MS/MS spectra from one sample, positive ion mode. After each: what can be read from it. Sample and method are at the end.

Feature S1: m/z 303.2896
strong (>30%): 89.0599 107.0705 [C4H11O3+ (loss of C14H28)]
medium (5-30%): 90.9768
weak (<5%): 90.0632 108.0739
-> [M+H]+ of C18H38O3; a weak lead is 2-(2-tetradecoxyethoxy)ethanol, CCCCCCCCCCCCCCOCCOCCO or something close to it. Confidence 0.51. Observed at 401 s.
Candidates for C18H38O3 [M+H]+, with the chance of each: 2-(2-tetradecoxyethoxy)ethanol, CCCCCCCCCCCCCCOCCOCCO 51%; something else 49%

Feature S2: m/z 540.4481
strong (>30%): 89.0599 133.0863
medium (5-30%): 57.0704 [C4H9+] 69.0703 [C5H9+] 71.0859 [C5H11+] 81.0700 [C6H9+] 83.0857 [C6H11+] 85.1014 [C6H13+] 87.0442 [C4H7O2+] 95.0856 [C7H11+] 97.1013 [C7H13+] 109.1014 [C8H13+] 123.0808 [C8H11O+] 123.1170 177.1125 327.2014 [C14H31O8+]
-> Ion C28H62NO8+, likely [M+NH4]+ of C28H58O8; structure open. Likely class: Organooxygen compounds. Confidence 0.86. Observed at 422 s.
Candidates for C28H58O8 [M+NH4]+, with the chance of each: CCCCCCCCCCCCCCOCCOCCOCCOCCOCCOCCOCCO 38%; CCCCCCCCCCCCC(C)OCCOCCOCCOCCOCCOCCOCCO (in silico) 8%; something else 54%

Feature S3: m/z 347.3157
strong (>30%): 89.0598 90.9768 151.0968 [C6H15O4+ (loss of C14H28)]
medium (5-30%): 57.0704 [C4H9+] 64.9778 69.0703 [C5H9+] 71.0859 [C5H11+] 83.0857 [C6H11+] 85.1014 [C6H13+] 87.0443 [C4H7O2+] 95.0857 [C7H11+] 107.0703 [C4H11O3+] 109.1014 [C8H13+] 121.1016 123.1172 131.0707 [C6H11O3+] 133.0864 169.0861
-> [M+H]+ of C20H42O4; a weak lead is 2-[2-(2-tetradecoxyethoxy)ethoxy]ethanol, CCCCCCCCCCCCCCOCCOCCOCCO or something close to it. Likely class: Organooxygen compounds. Confidence 0.69. Observed at 410 s.
Candidates for C20H42O4 [M+H]+, with the chance of each: 2-[2-(2-tetradecoxyethoxy)ethoxy]ethanol, CCCCCCCCCCCCCCOCCOCCOCCO 69%; something else 31%

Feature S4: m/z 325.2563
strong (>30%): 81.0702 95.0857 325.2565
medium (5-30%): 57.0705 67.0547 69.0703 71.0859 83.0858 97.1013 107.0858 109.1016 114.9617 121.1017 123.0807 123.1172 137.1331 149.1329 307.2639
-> Low-mass fragments fit 149.1329 C11H17+, 137.1331 C10H17+, 123.0807 C8H11O+, 109.1016 C8H13+, 107.0858 C8H11+, 97.1013 C7H13+, 95.0857 C7H11+, 83.0858 C6H11+, 81.0702 C6H9+, 71.0859 C5H11+, 69.0703 C5H9+, 67.0547 C5H7+, 57.0705 C4H9+. Ranked ion formulas (unconfirmed): C20H37OS+ (89% of fragment height). Observed at 392 s.

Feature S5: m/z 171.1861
strong (>30%): 100.1122 [C6H14N+ (loss of C4H9N)]
medium (5-30%): 72.0811 [C4H10N+ (loss of C6H13N)] 86.0966 [C5H12N+ (loss of C5H11N)] 101.1156 128.1437 [C8H18N+ (loss of C2H5N)] 141.1390 [C8H17N2+ (loss of C2H6)] 142.1469 171.1860 [precursor]
-> Ion C10H23N2+, likely [M+H]+ of C10H22N2; structure open. Confidence 0.88. Observed at 388 s.

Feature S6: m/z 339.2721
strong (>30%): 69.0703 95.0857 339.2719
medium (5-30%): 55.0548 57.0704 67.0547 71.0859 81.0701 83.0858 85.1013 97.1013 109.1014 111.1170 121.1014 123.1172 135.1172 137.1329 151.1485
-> Low-mass fragments fit 151.1485 C11H19+, 137.1329 C10H17+, 135.1172 C10H15+, 111.1170 C8H15+, 109.1014 C8H13+, 97.1013 C7H13+, 95.0857 C7H11+, 85.1013 C6H13+, 83.0858 C6H11+, 81.0701 C6H9+, 71.0859 C5H11+, 69.0703 C5H9+, 67.0547 C5H7+, 57.0704 C4H9+, 55.0548 C4H7+. Observed at 411 s.

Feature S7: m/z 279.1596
strong (>30%): 90.9769 149.0237 [C8H5O3+ (loss of C8H18O)]
medium (5-30%): 57.0704 [C4H9+] 64.9779 71.0860 [C5H11+] 109.1015 [C8H13+ (loss of C8H10O4)] 150.0272 167.0343 [C8H7O4+ (loss of C8H16)] 219.1744 225.1022
weak (<5%): 95.0857 [C7H11+ (loss of C9H12O4)] 97.0649 [C6H9O+ (loss of C10H14O3)] 239.1185
-> Ion C16H23O4+, likely [M+H]+ of C16H22O4; structure open. Likely class: Benzene and substituted derivatives. Confidence 0.74. Observed at 413 s.
Candidates for C16H22O4 [M+H]+, with the chance of each: Octyl hydrogen phthalate, CCCCCCCCOC(=O)c1ccccc1C(=O)O 20%; MEHP, CCCCC(CC)COC(=O)c1ccccc1C(=O)O 11%; Diisobutyl phthalate, CC(C)COC(=O)c1ccccc1C(=O)OCC(C)C 9%; Dibutyl phthalate, CCCCOC(=O)c1ccccc1C(=O)OCCCC 6%; something else 54%

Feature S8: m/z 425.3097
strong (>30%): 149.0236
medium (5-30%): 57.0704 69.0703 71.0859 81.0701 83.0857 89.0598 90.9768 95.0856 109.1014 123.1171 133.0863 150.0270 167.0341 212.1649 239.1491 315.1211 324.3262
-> Low-mass fragments fit 133.0863 C6H13O3+, 109.1014 C8H13+, 95.0856 C7H11+, 89.0598 C4H9O2+, 83.0857 C6H11+, 81.0701 C6H9+, 71.0859 C5H11+, 69.0703 C5H9+, 57.0704 C4H9+. Observed at 407 s.

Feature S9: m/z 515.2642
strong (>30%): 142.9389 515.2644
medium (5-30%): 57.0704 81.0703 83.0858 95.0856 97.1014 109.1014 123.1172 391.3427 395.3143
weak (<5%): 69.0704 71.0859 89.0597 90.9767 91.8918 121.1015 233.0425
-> Low-mass fragments fit 109.1014 C8H13+, 97.1014 C7H13+, 95.0856 C7H11+, 89.0597 C4H9O2+, 83.0858 C6H11+, 81.0703 C6H9+, 71.0859 C5H11+, 69.0704 C5H9+, 57.0704 C4H9+. Observed at 414 s.

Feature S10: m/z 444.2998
strong (>30%): 71.0859 [C5H11+] 89.0599 [C4H9O2+] 151.0969 [C6H15O4+] 347.3161 [C20H43O4+ (loss of H3NO3S)]
medium (5-30%): 57.0705 [C4H9+] 69.0703 [C5H9+] 81.0701 [C6H9+] 83.0856 [C6H11+] 85.1014 [C6H13+] 90.9768 95.0857 [C7H11+] 97.1013 [C7H13+] 107.0704 [C4H11O3+] 109.1015 [C8H13+] 123.1170 133.0864 [C6H13O3+] 152.1002 348.3196
-> [M+NH4]+ of C20H42O7S; a weak lead is 2-[2-(2-tetradecoxyethoxy)ethoxy]ethyl hydrogen sulfate, CCCCCCCCCCCCCCOCCOCCOCCOS(=O)(=O)O or something close to it. Likely class: Organic sulfuric acids and derivatives. Confidence 0.69. Observed at 409 s.
Candidates for C20H42O7S [M+NH4]+, with the chance of each: 2-[2-(2-tetradecoxyethoxy)ethoxy]ethyl hydrogen sulfate, CCCCCCCCCCCCCCOCCOCCOCCOS(=O)(=O)O 69%; something else 31%

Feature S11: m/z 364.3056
strong (>30%): 73.0288 [C3H5O2+] 89.0599 151.0968 [C6H15O4+]
medium (5-30%): 57.0704 [C4H9+] 69.0703 [C5H9+] 71.0859 [C5H11+] 80.9481 81.0701 [C6H9+] 83.0857 [C6H11+] 85.1014 [C6H13+] 90.9767 95.0857 [C7H11+] 97.1013 [C7H13+] 107.0705 [C4H11O3+] 109.1014 [C8H13+] 123.1172 133.0864 179.0919 [C7H15O5+ (loss of C12H27N)]
-> [M+NH4]+ of C19H38O5; a weak lead is 2-[2-(2-dodecoxyethoxy)ethoxy]ethyl formate, CCCCCCCCCCCCOCCOCCOCCOC=O or something close to it. Confidence 0.69. Observed at 397 s.
Candidates for C19H38O5 [M+NH4]+, with the chance of each: 2-[2-(2-dodecoxyethoxy)ethoxy]ethyl formate, CCCCCCCCCCCCOCCOCCOCCOC=O 69%; something else 31%

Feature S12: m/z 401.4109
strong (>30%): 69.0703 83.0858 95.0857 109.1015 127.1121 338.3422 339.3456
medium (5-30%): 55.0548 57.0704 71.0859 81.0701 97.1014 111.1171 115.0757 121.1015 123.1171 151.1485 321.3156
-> Ranked ion formulas (unconfirmed): C24H53N2O2+ (87% of fragment height). The first would be C24H52N2O2 as [M+H]+. Assuming C24H53N2O2+: assigned ions: 338.3422 C22H44NO+, 151.1485 C11H19+, 127.1121 C8H15O+, 115.0757 C6H11O2+, 111.1171 C8H15+, 109.1015 C8H13+, 97.1014 C7H13+, 95.0857 C7H11+, 83.0858 C6H11+, 81.0701 C6H9+, 71.0859 C5H11+, 69.0703 C5H9+, 57.0704 C4H9+, 55.0548 C4H7+. Observed at 390 s.

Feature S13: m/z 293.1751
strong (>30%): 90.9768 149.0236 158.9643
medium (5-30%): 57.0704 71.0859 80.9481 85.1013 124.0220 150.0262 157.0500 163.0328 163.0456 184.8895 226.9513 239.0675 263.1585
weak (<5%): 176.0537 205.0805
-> Ion C17H25O4+, likely [M+H]+ of C17H24O4; structure open. Some main peaks are unassigned, so the spectrum may be mixed. Observed at 413 s.

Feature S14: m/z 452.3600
strong (>30%): 57.0704 [C4H9+] 71.0859 [C5H11+] 73.0288 [C3H5O2+] 89.0599 [C4H9O2+] 133.0863 [C6H13O3+]
medium (5-30%): 85.1014 [C6H13+] 90.9767 149.0236 177.1126 [C8H17O4+] 239.1491 [C10H23O6+] 407.3371 [C22H47O6+ (loss of CH3NO)]
weak (<5%): 69.0703 [C5H9+] 73.0652 [C4H9O+] 87.0442 [C4H7O2+] 90.0631 97.1014 [C7H13+] 151.0967 [C6H15O4+] 257.2476 [C16H33O2+ (loss of C7H17NO5)]
-> Ion C23H50NO7+, likely [M+NH4]+ of C23H46O7; structure open. Likely class: Carboxylic acids and derivatives. Confidence 0.85. Observed at 394 s.
Candidates for C23H46O7 [M+NH4]+, with the chance of each: CCCCCCCCCCCCOCCOCCOCCOCCOCCOC=O (in silico) 9%; C=CCCCCCCCCCOCCOCCOCCOCCOCCOCCO 7%; something else 84%

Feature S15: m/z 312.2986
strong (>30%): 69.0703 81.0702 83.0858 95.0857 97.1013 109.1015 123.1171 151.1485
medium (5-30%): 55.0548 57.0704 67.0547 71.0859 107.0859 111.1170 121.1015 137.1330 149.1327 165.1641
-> Low-mass fragments fit 111.1170 C8H15+, 109.1015 C8H13+, 107.0859 C8H11+, 97.1013 C7H13+, 95.0857 C7H11+, 83.0858 C6H11+, 81.0702 C6H9+, 71.0859 C5H11+, 69.0703 C5H9+, 67.0547 C5H7+, 57.0704 C4H9+, 55.0548 C4H7+. Observed at 388 s.

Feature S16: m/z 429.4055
strong (>30%): 57.0704 [C4H9+] 338.3422 [C22H44NO+ (loss of C3H9NO2)]
medium (5-30%): 55.0548 [C4H7+] 69.0703 [C5H9+] 71.0859 [C5H11+] 81.0701 [C6H9+] 83.0858 [C6H11+] 85.1014 [C6H13+] 90.9768 95.0857 [C7H11+] 97.1014 [C7H13+] 109.1014 [C8H13+] 111.1171 [C8H15+] 135.1171 [C10H15+] 149.0236 321.3154 [C22H41O+ (loss of C3H12N2O2)] 339.3455 389.2097
-> The ion is C25H53N2O3+. This scan alone may not settle the call. Confidence 0.93. Observed at 422 s.

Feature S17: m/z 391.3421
strong (>30%): 89.0599 149.0237
medium (5-30%): 57.0704 [C4H9+] 69.0704 [C5H9+] 71.0859 [C5H11+] 81.0703 [C6H9+] 83.0859 [C6H11+] 87.0443 [C4H7O2+] 95.0858 [C7H11+] 97.0651 [C6H9O+] 97.1015 [C7H13+] 107.0859 [C8H11+] 109.1016 [C8H13+] 133.0865 150.0273 151.0967 [C6H15O4+] 167.0346 195.1235 [C8H19O5+ (loss of C14H28)]
-> The ion is C22H47O5+. Likely class: Organooxygen compounds. Confidence 0.98. Observed at 410 s.

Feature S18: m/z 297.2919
strong (>30%): 55.0548 [C4H7+] 57.0704 [C4H9+] 69.0703 [C5H9+] 71.0859 [C5H11+] 73.0400 [C2H5N2O+] 80.9482 81.0702 [C6H9+] 83.0858 [C6H11+] 85.1014 [C6H13+] 90.9769 95.0856 [C7H11+] 97.1014 [C7H13+] 109.1014 [C8H13+ (loss of C10H24N2O)] 111.1171 [C8H15+ (loss of C10H22N2O)] 116.0531 123.1173 297.2911 [precursor]
medium (5-30%): 91.8916
-> Ion C18H37N2O+, likely [M+H]+ of C18H36N2O; structure open. Confidence 0.73. Observed at 386 s.
Candidates for C18H36N2O [M+H]+, with the chance of each: [(Z)-heptadec-8-enyl]urea, CCCCCCCCC=CCCCCCCCNC(N)=O 38%; something else 62%

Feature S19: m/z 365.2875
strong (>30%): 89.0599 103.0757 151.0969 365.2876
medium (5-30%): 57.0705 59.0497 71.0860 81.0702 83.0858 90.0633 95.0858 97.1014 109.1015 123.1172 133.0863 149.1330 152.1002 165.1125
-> Low-mass fragments fit 165.1125 C7H17O4+, 151.0969 C6H15O4+, 149.1330 C11H17+, 133.0863 C6H13O3+, 109.1015 C8H13+, 103.0757 C5H11O2+, 97.1014 C7H13+, 95.0858 C7H11+, 89.0599 C4H9O2+, 83.0858 C6H11+, 81.0702 C6H9+, 71.0860 C5H11+, 59.0497 C3H7O+, 57.0705 C4H9+. Observed at 418 s.

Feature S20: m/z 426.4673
strong (>30%): 324.3266 426.4675 [precursor]
medium (5-30%): 57.0704 [C4H9+] 69.0703 [C5H9+] 71.0859 [C5H11+] 81.0701 [C6H9+] 83.0858 [C6H11+] 85.1014 [C6H13+] 90.9768 95.0858 [C7H11+] 109.1014 [C8H13+] 325.3304
weak (<5%): 97.1013 [C7H13+] 123.1170 135.1172 137.1329 [C10H17+] 149.1328 258.2798 [C16H36NO+ (loss of C12H24)]
-> Ion formula probably C28H60NO+. The call may need more than this one scan. Confidence 0.52. Observed at 413 s.

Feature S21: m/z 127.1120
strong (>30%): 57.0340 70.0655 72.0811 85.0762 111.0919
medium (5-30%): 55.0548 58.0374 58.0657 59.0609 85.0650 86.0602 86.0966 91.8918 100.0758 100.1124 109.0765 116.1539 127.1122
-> Neutral losses: C3H6 to 85.0650. Low-mass fragments fit 111.0919 C6H11N2+, 86.0966 C5H12N+, 85.0762 C4H9N2+, 85.0650 C5H9O+, 72.0811 C4H10N+, 70.0655 C4H8N+, 59.0609 C2H7N2+, 58.0657 C3H8N+, 57.0340 C3H5O+, 55.0548 C4H7+. Observed at 403 s.

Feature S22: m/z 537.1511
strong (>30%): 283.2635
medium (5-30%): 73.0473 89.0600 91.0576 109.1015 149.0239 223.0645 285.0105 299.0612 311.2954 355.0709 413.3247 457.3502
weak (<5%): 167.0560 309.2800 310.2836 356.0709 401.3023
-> Reads as siloxane background ion. This scan alone may not settle the call. Confidence 0.93. Observed at 416 s.

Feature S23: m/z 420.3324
strong (>30%): 71.0859 [C5H11+] 149.0237 171.1383 [C10H19O2+]
medium (5-30%): 57.0704 [C4H9+] 109.1014 [C8H13+] 127.1121 [C8H15O+]
weak (<5%): 113.0963 [C7H13O+] 172.1416
-> Ion C22H46NO6+, likely [M+NH4]+ of C22H42O6; structure open. Confidence 0.90. Observed at 405 s.
Candidates for C22H42O6 [M+NH4]+, with the chance of each: 2-[2-(2-octanoyloxyethoxy)ethoxy]ethyl octanoate, CCCCCCCC(=O)OCCOCCOCCOC(=O)CCCCCCC 18%; Triethylene glycol bis(2-ethylhexanoate), CCCCC(CC)C(=O)OCCOCCOCCOC(=O)C(CC)CCCC 4%; something else 78%

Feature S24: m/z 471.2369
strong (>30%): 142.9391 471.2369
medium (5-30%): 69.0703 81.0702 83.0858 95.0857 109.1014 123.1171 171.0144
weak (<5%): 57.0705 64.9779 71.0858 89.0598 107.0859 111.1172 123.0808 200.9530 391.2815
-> Neutral losses: SO3 to 391.2815. Low-mass fragments fit 123.0808 C8H11O+, 111.1172 C8H15+, 109.1014 C8H13+, 107.0859 C8H11+, 95.0857 C7H11+, 89.0598 C4H9O2+, 83.0858 C6H11+, 81.0702 C6H9+, 71.0858 C5H11+, 69.0703 C5H9+, 57.0705 C4H9+. Observed at 408 s.

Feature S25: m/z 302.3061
strong (>30%): 90.9768 302.3058 [precursor]
medium (5-30%): 57.0704 [C4H9+] 71.0859 [C5H11+] 85.1014 [C6H13+] 88.0758 [C4H10NO+] 89.0599 91.0543 91.8909 93.0700 [C7H9+] 107.0857 [C8H11+ (loss of C10H29NO2)] 167.9939 284.2949 [C18H38NO+ (loss of H2O)]
weak (<5%): 69.0704 [C5H9+] 70.0655 [C4H8N+] 106.0868 [C4H12NO2+ (loss of C14H28)] 109.0650 123.0808
-> The ion is C18H40NO2+. Confidence 1.00. Observed at 415 s.

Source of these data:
Instrument: Q Exactive
Study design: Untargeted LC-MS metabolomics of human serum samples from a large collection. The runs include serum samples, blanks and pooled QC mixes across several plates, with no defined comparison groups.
Run type: blank
Title: U19 T1000 Serum Untargeted Metabolomics
MassIVE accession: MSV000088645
